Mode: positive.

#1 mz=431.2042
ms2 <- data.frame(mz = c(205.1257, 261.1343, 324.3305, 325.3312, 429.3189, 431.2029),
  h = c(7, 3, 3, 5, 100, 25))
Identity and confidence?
Ion formula probably C22H32NaO7+. A better scan would help confirm this. Some main peaks are unassigned, so the spectrum may be mixed. Retention 6.5 min.

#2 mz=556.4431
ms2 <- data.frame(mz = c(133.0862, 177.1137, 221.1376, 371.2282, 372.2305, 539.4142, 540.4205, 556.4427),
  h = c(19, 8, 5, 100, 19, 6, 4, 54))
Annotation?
Tentatively Octaethylene glycol monododecyl ether, CCCCCCCCCCCCOCCOCCOCCOCCOCCOCCOCCOCCO or a related isomer (C28H58O9, [M+NH4]+). Likely class: Organooxygen compounds. Retention 6.3 min.
Assigned peaks: 133.0862: C6H13O3+; 221.1376: C10H21O5+; 371.2282: C16H35O9+ (C12H27N lost); 539.4142: C28H59O9+ (NH3 lost); 556.4427: C28H62NO9+ precursor
Possible structures for C28H58O9 [M+NH4]+ (probability): Octaethylene glycol monododecyl ether, CCCCCCCCCCCCOCCOCCOCCOCCOCCOCCOCCOCCO: 69%; not listed: 31%

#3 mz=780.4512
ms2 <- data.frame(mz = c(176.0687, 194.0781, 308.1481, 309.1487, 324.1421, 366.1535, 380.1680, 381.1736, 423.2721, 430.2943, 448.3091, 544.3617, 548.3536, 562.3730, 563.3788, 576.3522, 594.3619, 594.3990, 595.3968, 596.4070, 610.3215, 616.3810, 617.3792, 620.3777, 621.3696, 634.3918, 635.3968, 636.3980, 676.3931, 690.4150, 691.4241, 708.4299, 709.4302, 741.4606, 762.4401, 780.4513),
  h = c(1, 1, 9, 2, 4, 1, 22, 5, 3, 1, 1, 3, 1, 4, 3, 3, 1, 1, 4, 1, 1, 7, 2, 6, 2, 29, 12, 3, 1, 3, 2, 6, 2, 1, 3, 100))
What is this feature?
Ion formula probably C39H67NNaO13+. A better scan would help confirm this. Retention 6.3 min.
Assigned peaks: 176.0687: C8H11NNaO2+; 194.0781: C8H13NNaO3+; 548.3536: C29H51NNaO7+; 616.3810: C33H55NNaO8+ (C6H12O5 lost); 634.3918: C33H57NNaO9+ (C6H10O4 lost); 676.3931: C33H58NO13+ (C6H9Na lost); 762.4401: C39H65NNaO12+ (H2O lost); 780.4513: C39H67NNaO13+ precursor
Possible structures for C39H67NO13 [M+Na]+ (probability): CCCNC(=O)OCC1(O)OC(C2CC(C)C(C3(CO)CCC(C4(C)CCC5(CC(O)C(C)C(C(C)C(OC)C(C)C(=O)O)O5)O4)O3)O2)C(C)CC1C: 6%; CCC1CC(C)C(=O)C=CC(CO)=CC(COC2OC(C)C(O)C(OC)C2OC)C(CC)OC(=O)CC(O)C(C)C1OC1OC(C)CC(N(C)C)C1O: 4%; not listed: 90%

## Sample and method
Organism: Cyanobacteria
Instrument: maXis
Project: Cyanobacteria Plate 32 33 34
MassIVE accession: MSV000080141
